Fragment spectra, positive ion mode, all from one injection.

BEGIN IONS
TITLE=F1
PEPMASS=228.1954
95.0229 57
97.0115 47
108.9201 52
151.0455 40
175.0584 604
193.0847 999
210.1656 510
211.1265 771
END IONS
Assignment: Ion formula probably C13H26NO2+. A better scan would help confirm this. Much of the strong signal is not assigned to this ion. Observed at 71.2 min. CE 35.

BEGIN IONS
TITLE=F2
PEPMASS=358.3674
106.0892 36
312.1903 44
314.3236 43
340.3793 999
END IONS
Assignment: Ion formula probably C22H48NO2+. Much of the strong signal is not assigned to this ion. Observed at 71.5 min. CE 35.

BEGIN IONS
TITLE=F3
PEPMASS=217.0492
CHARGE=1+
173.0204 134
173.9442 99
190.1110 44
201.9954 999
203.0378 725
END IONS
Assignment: Ion formula probably C12H9O4+. A better scan would help confirm this. Much of the strong signal is not assigned to this ion. Observed at 71.6 min. CE 35.

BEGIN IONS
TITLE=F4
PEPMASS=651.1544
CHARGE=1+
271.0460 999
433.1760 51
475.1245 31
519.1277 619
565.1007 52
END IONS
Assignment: Composition C29H31O17+; not identified further. A better scan would help confirm this. (p = 0.98). Observed at 70.8 min. CE 35.
Assigned peaks: 271.0460 C11H11O8+; 519.1277 C28H23O10+

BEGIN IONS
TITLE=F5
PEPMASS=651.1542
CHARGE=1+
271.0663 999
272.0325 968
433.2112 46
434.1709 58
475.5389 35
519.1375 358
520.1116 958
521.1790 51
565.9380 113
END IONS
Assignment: Composition C29H31O17+; not identified further. A better scan would help confirm this. (p = 0.98). Observed at 70.9 min. CE 35.
Assigned peaks: 271.0663 C8H15O10+; 272.0325 C14H8O6+•

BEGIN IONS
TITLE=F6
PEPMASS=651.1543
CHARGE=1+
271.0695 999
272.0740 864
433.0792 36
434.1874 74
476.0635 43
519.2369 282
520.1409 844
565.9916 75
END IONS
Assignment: Composition C29H31O17+; not identified further. A better scan would help confirm this. Observed at 70.9 min. CE 35.

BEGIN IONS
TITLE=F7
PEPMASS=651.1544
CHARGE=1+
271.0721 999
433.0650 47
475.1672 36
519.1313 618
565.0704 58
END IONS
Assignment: Tentative formulas, best first: C23H32N4O16P+ 0.10. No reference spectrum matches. Observed at 71.2 min. CE 35.

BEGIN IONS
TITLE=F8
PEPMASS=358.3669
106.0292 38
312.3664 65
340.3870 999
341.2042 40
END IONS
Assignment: Ion formula probably C22H48NO2+. A better scan would help confirm this. Much of the strong signal is not assigned to this ion. Observed at 71.0 min. CE 35.

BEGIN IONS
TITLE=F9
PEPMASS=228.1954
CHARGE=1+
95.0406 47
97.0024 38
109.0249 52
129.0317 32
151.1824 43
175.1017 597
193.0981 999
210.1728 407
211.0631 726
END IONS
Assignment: Ion formula probably C13H26NO2+. Much of the strong signal is not assigned to this ion. Observed at 70.3 min. CE 35.

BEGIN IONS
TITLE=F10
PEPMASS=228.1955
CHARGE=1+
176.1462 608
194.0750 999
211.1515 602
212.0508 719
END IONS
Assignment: Ion formula probably C13H26NO2+. Much of the strong signal is not assigned to this ion. Observed at 70.3 min. CE 35.

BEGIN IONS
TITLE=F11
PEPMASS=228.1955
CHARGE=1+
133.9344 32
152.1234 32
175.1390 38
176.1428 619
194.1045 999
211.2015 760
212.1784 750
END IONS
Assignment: Ion formula probably C13H26NO2+. Much of the strong signal is not assigned to this ion. Observed at 70.6 min. CE 35.

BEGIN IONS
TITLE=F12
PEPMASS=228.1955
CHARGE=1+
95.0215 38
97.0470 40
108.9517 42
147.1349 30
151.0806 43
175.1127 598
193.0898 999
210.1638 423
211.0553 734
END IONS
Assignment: Ion formula probably C13H26NO2+. Much of the strong signal is not assigned to this ion. Observed at 70.3 min. CE 35.

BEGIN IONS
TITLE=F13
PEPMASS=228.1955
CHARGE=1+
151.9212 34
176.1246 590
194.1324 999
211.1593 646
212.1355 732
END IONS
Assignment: Ion formula probably C13H26NO2+. Much of the strong signal is not assigned to this ion. Observed at 70.7 min. CE 35.

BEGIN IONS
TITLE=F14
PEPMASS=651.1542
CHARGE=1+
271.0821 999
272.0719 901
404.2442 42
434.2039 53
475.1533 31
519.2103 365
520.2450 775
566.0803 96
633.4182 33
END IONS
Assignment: Composition C29H31O17+; not identified further. A better scan would help confirm this. Observed at 70.9 min. CE 35.

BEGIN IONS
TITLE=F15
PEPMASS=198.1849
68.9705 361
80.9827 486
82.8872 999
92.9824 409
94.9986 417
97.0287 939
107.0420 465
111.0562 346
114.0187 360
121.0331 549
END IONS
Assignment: Ion formula probably C12H24NO+. Much of the strong signal is not assigned to this ion. Observed at 70.9 min. CE 35.

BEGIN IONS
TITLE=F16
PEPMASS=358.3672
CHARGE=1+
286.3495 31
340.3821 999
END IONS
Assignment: Ion formula probably C22H48NO2+. A better scan would help confirm this. Much of the strong signal is not assigned to this ion. Observed at 70.5 min. CE 35.

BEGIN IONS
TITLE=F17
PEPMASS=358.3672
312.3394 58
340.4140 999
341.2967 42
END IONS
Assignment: Ion formula probably C22H48NO2+. Much of the strong signal is not assigned to this ion. Observed at 70.9 min. CE 35.

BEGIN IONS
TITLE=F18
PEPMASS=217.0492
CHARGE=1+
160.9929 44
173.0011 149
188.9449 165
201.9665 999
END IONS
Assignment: Ion formula probably C12H9O4+. A better scan would help confirm this. Much of the strong signal is not assigned to this ion. Observed at 71.4 min. CE 35.

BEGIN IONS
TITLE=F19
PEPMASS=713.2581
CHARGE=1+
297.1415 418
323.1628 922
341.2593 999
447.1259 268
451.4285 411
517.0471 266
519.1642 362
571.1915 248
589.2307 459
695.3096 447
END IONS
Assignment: Tentative formulas, best first: C33H46O15P+ 0.14. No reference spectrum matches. Observed at 71.4 min. CE 35.

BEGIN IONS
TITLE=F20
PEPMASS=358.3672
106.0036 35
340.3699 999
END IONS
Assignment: Ion formula probably C22H48NO2+. Much of the strong signal is not assigned to this ion. Observed at 71.3 min. CE 35.

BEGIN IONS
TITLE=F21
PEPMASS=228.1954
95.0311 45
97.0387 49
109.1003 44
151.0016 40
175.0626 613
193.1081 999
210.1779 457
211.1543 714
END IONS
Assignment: Ion formula probably C13H26NO2+. A better scan would help confirm this. Much of the strong signal is not assigned to this ion. Observed at 71.2 min. CE 35.

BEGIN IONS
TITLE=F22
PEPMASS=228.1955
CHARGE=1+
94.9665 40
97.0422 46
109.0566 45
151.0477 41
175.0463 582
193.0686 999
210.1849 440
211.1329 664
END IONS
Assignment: Ion formula probably C13H26NO2+. Much of the strong signal is not assigned to this ion. Observed at 70.8 min. CE 35.

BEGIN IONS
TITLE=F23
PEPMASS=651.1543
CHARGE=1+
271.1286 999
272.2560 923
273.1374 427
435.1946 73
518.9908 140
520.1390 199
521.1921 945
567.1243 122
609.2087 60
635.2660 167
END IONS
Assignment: Composition C29H31O17+; not identified further. A better scan would help confirm this. Much of the strong signal is not assigned to this ion. Observed at 70.9 min. CE 35.

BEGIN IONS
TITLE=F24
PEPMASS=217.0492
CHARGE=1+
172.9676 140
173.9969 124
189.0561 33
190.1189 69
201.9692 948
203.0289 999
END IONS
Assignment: Ion formula probably C12H9O4+. A better scan would help confirm this. Much of the strong signal is not assigned to this ion. Observed at 71.5 min. CE 35.

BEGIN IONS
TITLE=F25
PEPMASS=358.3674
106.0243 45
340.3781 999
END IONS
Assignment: Ion formula probably C22H48NO2+. Much of the strong signal is not assigned to this ion. Observed at 70.5 min. CE 35.

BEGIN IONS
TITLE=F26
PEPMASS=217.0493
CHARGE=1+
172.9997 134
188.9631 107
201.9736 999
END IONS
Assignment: Ion formula probably C12H9O4+. A better scan would help confirm this. Much of the strong signal is not assigned to this ion. Observed at 71.4 min. CE 35.

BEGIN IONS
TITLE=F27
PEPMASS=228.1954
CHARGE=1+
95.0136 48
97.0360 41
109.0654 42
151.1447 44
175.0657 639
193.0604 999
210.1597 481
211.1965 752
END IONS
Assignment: Ion formula probably C13H26NO2+. A better scan would help confirm this. Much of the strong signal is not assigned to this ion. Observed at 70.7 min. CE 35.

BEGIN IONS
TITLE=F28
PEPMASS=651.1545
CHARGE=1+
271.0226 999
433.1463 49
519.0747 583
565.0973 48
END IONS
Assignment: Tentative formulas, best first: C27H32NaO17+ 0.41. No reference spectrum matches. Observed at 70.4 min. CE 35.

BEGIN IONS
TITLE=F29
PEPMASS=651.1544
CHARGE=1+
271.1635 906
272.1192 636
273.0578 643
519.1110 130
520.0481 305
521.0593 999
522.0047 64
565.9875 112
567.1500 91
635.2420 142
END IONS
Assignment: Composition C29H31O17+; not identified further. A better scan would help confirm this. Observed at 70.9 min. CE 35.

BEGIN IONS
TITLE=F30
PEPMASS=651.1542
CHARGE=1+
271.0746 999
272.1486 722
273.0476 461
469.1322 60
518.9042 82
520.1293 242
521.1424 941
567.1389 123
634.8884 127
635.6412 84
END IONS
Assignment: Composition C29H31O17+; not identified further. A better scan would help confirm this. (p = 0.98). Observed at 70.9 min. CE 35.
Assigned peaks: 271.0746 C19H11O2+; 469.1322 C21H25O12+; 521.1424 C28H25O10+

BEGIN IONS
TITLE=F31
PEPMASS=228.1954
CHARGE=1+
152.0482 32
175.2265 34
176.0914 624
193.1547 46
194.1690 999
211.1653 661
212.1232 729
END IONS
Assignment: Ion formula probably C13H26NO2+. Much of the strong signal is not assigned to this ion. Observed at 70.7 min. CE 35.

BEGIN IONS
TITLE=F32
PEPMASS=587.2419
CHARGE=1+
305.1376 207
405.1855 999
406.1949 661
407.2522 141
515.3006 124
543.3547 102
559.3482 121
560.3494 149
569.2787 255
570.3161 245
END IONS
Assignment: Tentative formulas, best first: C30H39N2O8S+ 0.09. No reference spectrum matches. Observed at 71.1 min. CE 35.

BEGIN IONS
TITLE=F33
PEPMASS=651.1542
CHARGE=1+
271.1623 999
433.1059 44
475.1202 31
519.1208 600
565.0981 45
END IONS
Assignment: Composition C29H31O17+; not identified further. A better scan would help confirm this. Much of the strong signal is not assigned to this ion. Observed at 70.9 min. CE 35.

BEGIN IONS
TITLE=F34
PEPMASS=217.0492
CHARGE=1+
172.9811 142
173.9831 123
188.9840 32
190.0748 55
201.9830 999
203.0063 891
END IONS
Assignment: Ion formula probably C12H9O4+. A better scan would help confirm this. Much of the strong signal is not assigned to this ion. Observed at 71.5 min. CE 35.

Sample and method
Listed for the study as a whole: Petroselinum crispum, blank sample
Instrument: LTQ-FT (Thermo Fisher Scientific)
Run details: organism: Petroselinum crispum; treatment: greenhouse grown, 15N labeled; tissue: shoot; cultivar: Paramount
Data set: LC-MS analysis of parsley
Repository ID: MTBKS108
